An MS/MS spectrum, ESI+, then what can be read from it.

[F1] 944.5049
91.0547|14[C7H7+] 119.0854|10[C9H11+] 120.0810|26[C8H10N+] 145.1009|21[C11H13+] 266.1543|14[C18H20NO+] 292.1685|40[C17H24O4+•] 348.1956|14[C23H26NO2+] 428.2199|12[C23H30N3O5+] 446.2310|20 464.2412|100[C23H34N3O7+]
Annotation: C56H70N3O10+; most likely C28H33NO5 as [2M+NH4]+. No structure assigned. Another ion of the same compound would help confirm this. (p = 0.82). Elutes at 4.3 min.

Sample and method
Source: Solanum tuberosum
Acquired on: Orbitrap
Extract: methanol with 1% acetic acid
Material: tuber skin (periderm)
